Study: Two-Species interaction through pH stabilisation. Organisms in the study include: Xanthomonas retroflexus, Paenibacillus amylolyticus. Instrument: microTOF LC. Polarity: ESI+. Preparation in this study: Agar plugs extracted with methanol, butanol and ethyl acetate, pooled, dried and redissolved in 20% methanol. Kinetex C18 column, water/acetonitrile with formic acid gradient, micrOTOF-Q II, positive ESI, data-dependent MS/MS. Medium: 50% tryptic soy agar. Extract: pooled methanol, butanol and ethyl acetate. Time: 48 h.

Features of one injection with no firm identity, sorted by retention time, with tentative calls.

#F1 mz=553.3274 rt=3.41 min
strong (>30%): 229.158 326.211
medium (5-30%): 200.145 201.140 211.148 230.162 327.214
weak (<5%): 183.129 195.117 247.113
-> Tentatively CCC(C)C(NC(=O)C(N)CC(N)=O)C(=O)N1CCCC1C(=O)N1CCCC1C(=O)NC(CC(C)C)C(=O)O or a related isomer (C26H44N6O7, [M+H]+). Likely class: Polypeptides. Estimated probability 0.51.
Candidates for C26H44N6O7 [M+H]+, with the chance of each: CCC(C)C(NC(=O)C(N)CC(N)=O)C(=O)N1CCCC1C(=O)N1CCCC1C(=O)NC(CC(C)C)C(=O)O (8%); CC(C)CC(NC(=O)C1CCCN1C(=O)C1CCCN1C(=O)C(NC(=O)C(N)CCC(N)=O)C(C)C)C(=O)O (in silico) (7%); CCC(C)C(NC(=O)C1CCCN1C(=O)C1CCCN1C(=O)C(NC(=O)C(N)CC(N)=O)C(C)CC)C(=O)O (in silico) (4%); other (81%)
Peaks: m/z 247.113 C18H15O+; m/z 211.148 C16H19+; m/z 201.140 C13H17N2+; m/z 200.145 C14H18N+; m/z 195.117 C15H15+

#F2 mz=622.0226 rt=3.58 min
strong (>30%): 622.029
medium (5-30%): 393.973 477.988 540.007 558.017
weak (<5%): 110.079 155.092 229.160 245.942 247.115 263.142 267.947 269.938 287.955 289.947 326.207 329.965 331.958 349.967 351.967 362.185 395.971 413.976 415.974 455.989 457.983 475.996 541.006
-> Reads as inorganic or metal-containing ion. A better scan would help confirm this. Estimated probability 0.76.

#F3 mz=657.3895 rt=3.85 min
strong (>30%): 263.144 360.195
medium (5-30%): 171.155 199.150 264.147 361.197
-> [M+H]+ of C34H52N6O7; probably CC(C)C(N)C(=O)NC(C(=O)NC(C(=O)N1CCCC1C(=O)N1CCCC1C(=O)NC(Cc1ccccc1)C(=O)O)C(C)C)C(C)C or a near isomer. Estimated probability 0.75.
Candidates for C34H52N6O7 [M+H]+, with the chance of each: CC(C)C(N)C(=O)NC(C(=O)NC(C(=O)N1CCCC1C(=O)N1CCCC1C(=O)NC(Cc1ccccc1)C(=O)O)C(C)C)C(C)C (75%); other (25%)
Peaks: m/z 199.150 C15H19+

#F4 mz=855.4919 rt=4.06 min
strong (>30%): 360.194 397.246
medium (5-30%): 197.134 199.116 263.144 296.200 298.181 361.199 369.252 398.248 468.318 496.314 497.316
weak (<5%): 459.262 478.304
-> C43H67N8O10+; most likely C43H66N8O10 as [M+H]+. No structure assigned. Estimated probability 0.72.
Candidates for C43H66N8O10 [M+H]+, with the chance of each: CC(C)C(NC(=O)C(NC(=O)C1CCCN1C(=O)C(N)C(C)O)C(C)C)C(=O)NC(C(=O)N1CCCC1C(=O)N1CCCC1C(=O)NC(Cc1ccccc1)C(=O)O)C(C)C (16%); other (84%)
Peaks: m/z 197.134 C15H17+

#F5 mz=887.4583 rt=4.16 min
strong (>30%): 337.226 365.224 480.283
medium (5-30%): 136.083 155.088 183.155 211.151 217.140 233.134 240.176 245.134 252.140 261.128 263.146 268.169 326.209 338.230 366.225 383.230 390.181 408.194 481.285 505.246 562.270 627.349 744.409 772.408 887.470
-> Tentative composition C46H63N8O10+. A better scan would help confirm this. Estimated probability 0.69.
Candidates for C46H62N8O10 [M+H]+, with the chance of each: CCC(C)C(NC(=O)C1CCCN1C(=O)CNC(=O)C1CCCN1C(=O)C(Cc1ccccc1)NC(=O)C1CCCN1C(=O)C(N)Cc1ccc(O)cc1)C(=O)N1CCCC1C(=O)O (26%); other (74%)
Peaks: m/z 887.470 precursor; m/z 240.176 C17H22N+; m/z 233.134 C18H17+; m/z 217.140 C7H17N6O2+

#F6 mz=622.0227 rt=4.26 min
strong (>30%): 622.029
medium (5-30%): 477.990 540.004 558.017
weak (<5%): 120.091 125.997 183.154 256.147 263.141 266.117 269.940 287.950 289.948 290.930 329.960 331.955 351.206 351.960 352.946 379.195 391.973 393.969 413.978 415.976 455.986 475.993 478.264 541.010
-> Reads as inorganic or metal-containing ion. A better scan would help confirm this. Estimated probability 0.76.

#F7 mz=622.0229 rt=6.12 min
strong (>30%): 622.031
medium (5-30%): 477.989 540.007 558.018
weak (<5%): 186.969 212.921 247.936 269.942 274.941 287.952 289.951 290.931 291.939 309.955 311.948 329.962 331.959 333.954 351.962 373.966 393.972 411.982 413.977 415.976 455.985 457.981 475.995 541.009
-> Reads as inorganic or metal-containing ion. A better scan would help confirm this. Estimated probability 0.76.

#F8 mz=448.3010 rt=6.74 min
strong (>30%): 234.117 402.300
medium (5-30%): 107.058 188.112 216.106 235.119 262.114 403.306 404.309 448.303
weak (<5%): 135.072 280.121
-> Tentative composition C26H42NO5+. Estimated probability 0.72.
Peaks: m/z 448.303 precursor; m/z 402.300 C25H40NO3+; m/z 280.121 C14H18NO5+
